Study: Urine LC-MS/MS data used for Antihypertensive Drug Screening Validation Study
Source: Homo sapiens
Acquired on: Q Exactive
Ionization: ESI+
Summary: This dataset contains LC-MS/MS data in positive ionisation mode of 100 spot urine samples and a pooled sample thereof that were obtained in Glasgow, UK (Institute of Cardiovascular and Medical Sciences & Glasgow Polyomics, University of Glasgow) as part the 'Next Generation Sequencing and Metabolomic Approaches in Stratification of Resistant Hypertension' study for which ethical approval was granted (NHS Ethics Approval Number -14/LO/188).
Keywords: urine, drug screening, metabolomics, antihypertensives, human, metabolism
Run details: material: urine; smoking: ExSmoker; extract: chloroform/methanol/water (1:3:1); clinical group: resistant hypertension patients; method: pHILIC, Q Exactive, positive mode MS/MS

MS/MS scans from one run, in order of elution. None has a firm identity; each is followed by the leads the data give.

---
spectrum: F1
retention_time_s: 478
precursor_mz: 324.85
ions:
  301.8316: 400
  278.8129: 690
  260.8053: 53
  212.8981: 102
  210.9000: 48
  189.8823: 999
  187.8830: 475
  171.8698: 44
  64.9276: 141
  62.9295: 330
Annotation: Likely inorganic or metal-containing ion.

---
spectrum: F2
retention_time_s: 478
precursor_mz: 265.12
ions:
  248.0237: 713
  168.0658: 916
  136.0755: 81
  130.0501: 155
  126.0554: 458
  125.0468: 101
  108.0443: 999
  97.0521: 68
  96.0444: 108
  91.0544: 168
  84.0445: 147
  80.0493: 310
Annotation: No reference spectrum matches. Formula: undetermined. Fragments with one fitting formula: 168.0658 C8H10NO3+, 136.0755 C8H10NO+, 130.0501 C5H8NO3+, 126.0554 C6H8NO2+, 108.0443 C6H6NO+, 96.0444 C5H6NO+, 91.0544 C7H7+, 84.0445 C4H6NO+, 80.0493 C5H6N+.

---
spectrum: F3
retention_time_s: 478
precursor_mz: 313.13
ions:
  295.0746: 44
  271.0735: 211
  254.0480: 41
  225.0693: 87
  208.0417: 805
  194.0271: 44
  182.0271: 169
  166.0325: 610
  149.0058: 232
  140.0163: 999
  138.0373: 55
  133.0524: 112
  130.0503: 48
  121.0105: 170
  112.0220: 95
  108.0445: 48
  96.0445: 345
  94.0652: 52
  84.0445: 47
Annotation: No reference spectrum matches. Formula: undetermined. Fragments with one fitting formula: 96.0445 C5H6NO+, 94.0652 C6H8N+.

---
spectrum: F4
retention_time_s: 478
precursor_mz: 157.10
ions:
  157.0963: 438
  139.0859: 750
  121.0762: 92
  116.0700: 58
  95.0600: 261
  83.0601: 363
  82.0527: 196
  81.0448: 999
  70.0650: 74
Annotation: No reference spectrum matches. Formula: undetermined.

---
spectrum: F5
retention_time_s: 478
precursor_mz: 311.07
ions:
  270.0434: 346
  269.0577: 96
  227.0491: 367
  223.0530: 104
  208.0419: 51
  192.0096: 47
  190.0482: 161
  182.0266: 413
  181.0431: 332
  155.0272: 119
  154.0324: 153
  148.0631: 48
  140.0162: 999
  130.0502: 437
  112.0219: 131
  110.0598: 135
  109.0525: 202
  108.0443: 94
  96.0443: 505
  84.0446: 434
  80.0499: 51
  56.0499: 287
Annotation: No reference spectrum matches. Formula: undetermined. Fragments with one fitting formula: 130.0502 C5H8NO3+, 110.0598 C6H8NO+, 108.0443 C6H6NO+, 96.0443 C5H6NO+, 84.0446 C4H6NO+, 80.0499 C5H6N+, 56.0499 C3H6N+.

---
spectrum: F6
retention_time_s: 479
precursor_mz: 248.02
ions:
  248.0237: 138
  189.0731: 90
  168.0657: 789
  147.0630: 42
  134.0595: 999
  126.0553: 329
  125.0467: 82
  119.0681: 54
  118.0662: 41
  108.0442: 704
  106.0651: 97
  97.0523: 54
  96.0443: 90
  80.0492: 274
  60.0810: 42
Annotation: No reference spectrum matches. Formula: undetermined. Fragments with one fitting formula: 108.0442 C6H6NO+.

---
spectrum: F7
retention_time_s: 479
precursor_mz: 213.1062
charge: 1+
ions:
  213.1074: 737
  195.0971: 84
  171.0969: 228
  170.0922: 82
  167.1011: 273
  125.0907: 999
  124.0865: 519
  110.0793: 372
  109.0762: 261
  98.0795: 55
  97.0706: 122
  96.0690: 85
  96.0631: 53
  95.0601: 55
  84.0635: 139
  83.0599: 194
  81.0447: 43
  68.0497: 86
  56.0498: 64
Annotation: Ion formula C9H14N3O3+; adduct and structure open. What was isolated is the M+1 isotope of that ion.

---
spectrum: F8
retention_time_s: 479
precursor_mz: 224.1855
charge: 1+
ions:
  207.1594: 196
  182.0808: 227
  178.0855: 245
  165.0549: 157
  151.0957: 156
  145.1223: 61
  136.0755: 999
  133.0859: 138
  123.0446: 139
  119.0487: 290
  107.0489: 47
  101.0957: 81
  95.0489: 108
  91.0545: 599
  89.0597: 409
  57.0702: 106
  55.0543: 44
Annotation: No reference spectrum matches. Formula: undetermined.

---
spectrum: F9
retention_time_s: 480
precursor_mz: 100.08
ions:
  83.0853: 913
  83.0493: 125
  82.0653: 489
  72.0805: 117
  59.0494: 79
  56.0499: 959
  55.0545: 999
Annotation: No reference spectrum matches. Formula: undetermined.

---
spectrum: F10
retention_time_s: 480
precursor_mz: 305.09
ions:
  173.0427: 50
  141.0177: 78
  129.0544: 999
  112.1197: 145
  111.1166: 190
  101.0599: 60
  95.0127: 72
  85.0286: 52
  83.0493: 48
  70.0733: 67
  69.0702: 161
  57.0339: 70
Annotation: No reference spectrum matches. Formula: undetermined. Fragments with one fitting formula: 129.0544 C6H9O3+, 111.1166 C8H15+, 101.0599 C5H9O2+, 95.0127 C5H3O2+, 85.0286 C4H5O2+, 69.0702 C5H9+, 57.0339 C3H5O+.

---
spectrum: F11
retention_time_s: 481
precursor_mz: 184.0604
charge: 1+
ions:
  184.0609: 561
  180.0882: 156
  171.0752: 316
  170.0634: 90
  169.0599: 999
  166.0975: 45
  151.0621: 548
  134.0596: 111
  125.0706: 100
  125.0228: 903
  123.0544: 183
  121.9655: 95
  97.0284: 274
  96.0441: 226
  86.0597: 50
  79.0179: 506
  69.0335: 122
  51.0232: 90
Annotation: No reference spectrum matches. Formula: undetermined. Fragments with one fitting formula: 134.0596 C8H8NO+, 97.0284 C5H5O2+, 96.0441 C5H6NO+, 79.0179 C5H3O+, 69.0335 C4H5O+, 51.0232 C4H3+.

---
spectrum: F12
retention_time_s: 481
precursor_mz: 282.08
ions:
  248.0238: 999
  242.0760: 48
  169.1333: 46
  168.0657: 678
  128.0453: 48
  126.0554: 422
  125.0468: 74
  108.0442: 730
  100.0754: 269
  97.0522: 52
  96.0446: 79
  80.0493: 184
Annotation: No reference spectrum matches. Formula: undetermined. Fragments with one fitting formula: 168.0657 C8H10NO3+, 126.0554 C6H8NO2+, 108.0442 C6H6NO+, 100.0754 C5H10NO+, 96.0446 C5H6NO+, 80.0493 C5H6N+.

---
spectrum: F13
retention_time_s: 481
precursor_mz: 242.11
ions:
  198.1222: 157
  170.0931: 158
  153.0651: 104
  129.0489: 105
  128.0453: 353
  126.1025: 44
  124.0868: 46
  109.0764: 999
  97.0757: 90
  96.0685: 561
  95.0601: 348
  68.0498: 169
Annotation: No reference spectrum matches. Formula: undetermined. Fragments with one fitting formula: 97.0757 C5H9N2+, 68.0498 C4H6N+.

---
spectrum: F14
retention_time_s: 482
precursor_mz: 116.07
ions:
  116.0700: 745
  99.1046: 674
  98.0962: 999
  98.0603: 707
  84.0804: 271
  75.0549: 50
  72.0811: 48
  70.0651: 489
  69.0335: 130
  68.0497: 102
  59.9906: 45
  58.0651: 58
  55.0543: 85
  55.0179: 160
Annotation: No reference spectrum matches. Formula: undetermined. Fragments with one fitting formula: 98.0603 C5H8NO+, 84.0804 C5H10N+, 70.0651 C4H8N+, 69.0335 C4H5O+, 68.0497 C4H6N+, 58.0651 C3H8N+, 55.0543 C4H7+, 55.0179 C3H3O+.

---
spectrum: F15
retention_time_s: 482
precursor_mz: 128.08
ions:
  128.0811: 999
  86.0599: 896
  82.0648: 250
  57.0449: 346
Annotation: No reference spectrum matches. Formula: undetermined. Fragments with one fitting formula: 86.0599 C4H8NO+, 82.0648 C5H8N+.
